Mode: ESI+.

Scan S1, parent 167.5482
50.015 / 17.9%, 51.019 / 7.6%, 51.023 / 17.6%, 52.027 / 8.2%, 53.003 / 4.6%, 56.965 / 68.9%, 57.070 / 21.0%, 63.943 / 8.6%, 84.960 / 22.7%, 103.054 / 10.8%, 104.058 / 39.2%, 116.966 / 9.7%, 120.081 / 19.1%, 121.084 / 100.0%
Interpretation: Likely inorganic or metal-containing ion. This scan alone may not settle the call. RT = 3.2 min

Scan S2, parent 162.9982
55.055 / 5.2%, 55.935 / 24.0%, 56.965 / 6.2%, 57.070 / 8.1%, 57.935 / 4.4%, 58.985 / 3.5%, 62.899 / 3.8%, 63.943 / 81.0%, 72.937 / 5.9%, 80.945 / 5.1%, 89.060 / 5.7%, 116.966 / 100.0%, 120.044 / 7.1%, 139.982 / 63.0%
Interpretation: Likely inorganic or metal-containing ion. RT = 3.1 min

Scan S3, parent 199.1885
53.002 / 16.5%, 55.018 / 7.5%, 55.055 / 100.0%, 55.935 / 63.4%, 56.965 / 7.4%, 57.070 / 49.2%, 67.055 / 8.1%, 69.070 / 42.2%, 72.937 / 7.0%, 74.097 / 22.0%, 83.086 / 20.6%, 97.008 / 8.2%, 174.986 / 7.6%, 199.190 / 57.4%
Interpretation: Small ions: 74.097 C4H12N+. No confident formula. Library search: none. RT = 3.2 min

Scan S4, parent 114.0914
53.002 / 2.4% "C3HO+", 53.039 / 1.4% "C4H5+", 55.018 / 2.4% "C3H3O+", 55.055 / 9.6% "C4H7+", 55.935 / 13.1%, 68.050 / 1.3% "C4H6N+", 69.070 / 7.5% "C5H9+", 72.937 / 13.7%, 79.054 / 7.7% "C6H7+", 90.948 / 5.2%, 96.081 / 2.5% "C6H10N+", 97.065 / 1.6% "C6H9O+", 100.017 / 1.4%, 114.091 / 100.0% "precursor"
Interpretation: Ion formula C6H12NO+; adduct and structure open. RT = 3.2 min

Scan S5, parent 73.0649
50.505 / 6.6%, 52.049 / 7.6%, 55.055 / 100.0% "C4H7+", 55.935 / 7.1%, 56.739 / 6.9%, 60.958 / 8.2%, 73.065 / 7.9% "precursor"
Interpretation: Ion formula C4H9O+; adduct and structure open. RT = 3.2 min.
Candidates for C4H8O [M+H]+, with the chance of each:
- 2-methylpropanal, CC(C)C=O (14%)
- Butanone, CCC(C)=O (6%)
- Butanal, CCCC=O (3%)
- none of these (77%)

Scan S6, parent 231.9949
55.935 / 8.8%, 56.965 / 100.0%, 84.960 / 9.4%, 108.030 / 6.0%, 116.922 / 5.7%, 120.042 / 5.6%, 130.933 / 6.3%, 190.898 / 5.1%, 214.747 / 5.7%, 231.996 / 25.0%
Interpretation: Likely inorganic or metal-containing ion. RT = 3.2 min

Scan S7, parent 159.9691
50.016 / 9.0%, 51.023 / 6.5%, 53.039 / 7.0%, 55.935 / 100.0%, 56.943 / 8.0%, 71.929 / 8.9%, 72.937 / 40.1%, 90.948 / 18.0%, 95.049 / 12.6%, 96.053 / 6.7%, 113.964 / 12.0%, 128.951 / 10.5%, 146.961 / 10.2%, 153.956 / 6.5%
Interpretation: Probably not a sample metabolite as such: iron adduct ion, FeC3H6NO3+. RT = 3.2 min

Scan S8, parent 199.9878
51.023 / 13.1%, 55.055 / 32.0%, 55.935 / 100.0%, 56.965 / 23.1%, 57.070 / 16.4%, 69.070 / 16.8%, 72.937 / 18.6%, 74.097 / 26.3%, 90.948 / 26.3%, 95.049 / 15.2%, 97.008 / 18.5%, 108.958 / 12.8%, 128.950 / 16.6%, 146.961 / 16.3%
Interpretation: Probably not a sample metabolite as such: iron adduct ion, FeC5H8N2O3+. RT = 3.2 min

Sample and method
Species: Homo sapiens
Instrument: Q Exactive
Material: plasma
Clinical group: first episode psychosis
Study: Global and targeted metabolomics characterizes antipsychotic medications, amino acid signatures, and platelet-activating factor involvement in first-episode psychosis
